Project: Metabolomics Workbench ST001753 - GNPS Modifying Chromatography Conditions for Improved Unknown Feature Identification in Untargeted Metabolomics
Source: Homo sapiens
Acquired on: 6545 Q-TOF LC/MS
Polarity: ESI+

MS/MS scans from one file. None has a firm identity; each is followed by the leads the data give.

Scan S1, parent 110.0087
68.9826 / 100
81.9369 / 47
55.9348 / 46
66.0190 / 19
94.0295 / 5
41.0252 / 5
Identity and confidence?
Likely inorganic or metal-containing ion.

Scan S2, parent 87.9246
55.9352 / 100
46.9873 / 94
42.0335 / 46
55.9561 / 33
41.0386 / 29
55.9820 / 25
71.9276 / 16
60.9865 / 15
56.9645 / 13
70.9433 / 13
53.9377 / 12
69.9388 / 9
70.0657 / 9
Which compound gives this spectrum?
Likely inorganic or metal-containing ion.

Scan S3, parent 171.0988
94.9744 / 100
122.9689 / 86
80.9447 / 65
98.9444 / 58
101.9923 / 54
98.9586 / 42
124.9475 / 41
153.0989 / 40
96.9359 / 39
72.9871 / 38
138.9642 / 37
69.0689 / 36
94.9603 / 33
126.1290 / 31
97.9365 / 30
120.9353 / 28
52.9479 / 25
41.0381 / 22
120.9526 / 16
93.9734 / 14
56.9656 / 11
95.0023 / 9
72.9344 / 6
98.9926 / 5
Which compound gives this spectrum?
Fragments with one fitting formula: 69.0689 C5H9+. Formula: undetermined. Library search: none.

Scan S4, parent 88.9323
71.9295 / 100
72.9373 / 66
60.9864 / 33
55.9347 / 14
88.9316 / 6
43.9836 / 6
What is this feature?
Likely inorganic or metal-containing ion.

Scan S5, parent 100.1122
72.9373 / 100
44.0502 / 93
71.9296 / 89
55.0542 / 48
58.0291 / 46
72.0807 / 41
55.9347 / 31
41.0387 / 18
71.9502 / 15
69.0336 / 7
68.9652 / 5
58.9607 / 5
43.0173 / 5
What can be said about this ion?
Likely formula C6H13N ([M+H]+, ion C6H14N+). Much of the strong signal is not assigned to this ion.

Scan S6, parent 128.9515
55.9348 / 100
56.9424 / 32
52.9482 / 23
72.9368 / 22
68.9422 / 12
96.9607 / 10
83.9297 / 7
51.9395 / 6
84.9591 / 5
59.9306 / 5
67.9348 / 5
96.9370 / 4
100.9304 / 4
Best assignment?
Likely inorganic or metal-containing ion.

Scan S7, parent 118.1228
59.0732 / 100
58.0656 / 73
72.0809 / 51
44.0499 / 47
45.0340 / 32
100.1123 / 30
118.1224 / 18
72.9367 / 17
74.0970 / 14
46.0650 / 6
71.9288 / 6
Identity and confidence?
Likely N,N-Diethylethanolamine, CCN(CC)CCO (C6H15NO, [M+H]+).
Fragment ions: 118.1224 = C6H16NO+ (precursor); 100.1123 = C6H14N+ loss of H2O; 74.0970 = C4H12N+ loss of C2H4O; 72.0809 = C4H10N+ loss of C2H6O; 58.0656 = C3H8N+ loss of C3H8O; 46.0650 = C2H8N+ loss of C4H8O; 45.0340 = C2H5O+ loss of C4H11N; 44.0499 = C2H6N+ loss of C4H10O
Structure candidates for C6H15NO [M+H]+, most likely first: N,N-Diethylethanolamine, CCN(CC)CCO 0.80; other 0.20

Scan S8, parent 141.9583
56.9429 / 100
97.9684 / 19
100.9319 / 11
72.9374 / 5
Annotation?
Likely inorganic or metal-containing ion.
